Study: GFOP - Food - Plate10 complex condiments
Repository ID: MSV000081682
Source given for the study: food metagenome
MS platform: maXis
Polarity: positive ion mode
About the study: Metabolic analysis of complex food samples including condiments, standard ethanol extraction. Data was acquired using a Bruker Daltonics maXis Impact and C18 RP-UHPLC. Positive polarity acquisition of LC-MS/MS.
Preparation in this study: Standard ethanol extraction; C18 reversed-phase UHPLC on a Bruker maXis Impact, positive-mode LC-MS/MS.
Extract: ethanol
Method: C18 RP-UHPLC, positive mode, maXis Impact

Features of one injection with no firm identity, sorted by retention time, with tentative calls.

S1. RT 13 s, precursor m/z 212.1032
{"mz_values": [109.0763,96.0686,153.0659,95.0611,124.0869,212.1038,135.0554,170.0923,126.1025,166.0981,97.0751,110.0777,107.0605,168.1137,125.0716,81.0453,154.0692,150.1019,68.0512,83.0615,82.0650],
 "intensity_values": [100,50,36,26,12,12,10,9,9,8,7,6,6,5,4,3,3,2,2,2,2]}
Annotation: Likely N-Acetyl-3-methylhistidine, CC(=O)NC(Cc1cncn1C)C(=O)O (C9H13N3O3, [M+H]+). Likely class: Carboxylic acids and derivatives.
Fragment ions: 212.1038 C9H14N3O3+ (precursor); 170.0923 C7H12N3O2+; 168.1137 C8H14N3O+; 166.0981 C8H12N3O+; 153.0659 C7H9N2O2+ (*C(Cc1cncn1C)C(=O)O); 135.0554 C7H7N2O+; 126.1025 C6H12N3+; 125.0716 C6H9N2O+; 124.0869 C6H10N3+; 109.0763 C6H9N2+; 107.0605 C6H7N2+; 97.0751 C5H9N2+ (*Cc1cncn1C); 95.0611 C5H7N2+ (*Cc1cncn1C)
Structure candidates for C9H13N3O3 [M+H]+, most likely first: 0.78 N-Acetyl-3-methylhistidine, CC(=O)NC(Cc1cncn1C)C(=O)O; 0.03 N-Acetyl-1-methyl-histidine, CC(=O)NC(Cc1cn(C)cn1)C(=O)O; 0.19 not listed

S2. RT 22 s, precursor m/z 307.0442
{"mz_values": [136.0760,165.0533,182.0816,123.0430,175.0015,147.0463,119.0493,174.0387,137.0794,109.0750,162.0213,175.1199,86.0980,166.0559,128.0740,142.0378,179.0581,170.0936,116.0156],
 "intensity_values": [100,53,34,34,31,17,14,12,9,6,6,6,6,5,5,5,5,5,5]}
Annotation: Precursor loses C5H8O4 to 175.0015.

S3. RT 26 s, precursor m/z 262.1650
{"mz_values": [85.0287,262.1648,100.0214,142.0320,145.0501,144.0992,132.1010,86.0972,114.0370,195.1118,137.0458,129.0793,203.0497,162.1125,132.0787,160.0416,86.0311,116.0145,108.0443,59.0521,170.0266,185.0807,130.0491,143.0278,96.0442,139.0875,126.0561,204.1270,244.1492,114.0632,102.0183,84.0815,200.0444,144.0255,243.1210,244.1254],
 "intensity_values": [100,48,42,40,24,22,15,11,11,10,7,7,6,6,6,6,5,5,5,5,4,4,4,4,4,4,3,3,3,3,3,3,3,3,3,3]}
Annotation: C12H24NO5+; most likely C12H23NO5 as [M+H]+. No structure assigned.
Fragment ions: 262.1648 C12H24NO5+ (precursor); 185.0807 C9H13O4+; 162.1125 C7H16NO3+; 145.0501 C6H9O4+; 132.1010 C6H14NO2+; 130.0491 C5H8NO3+; 108.0443 C6H6NO+; 86.0972 C5H12N+; 85.0287 C4H5O2+
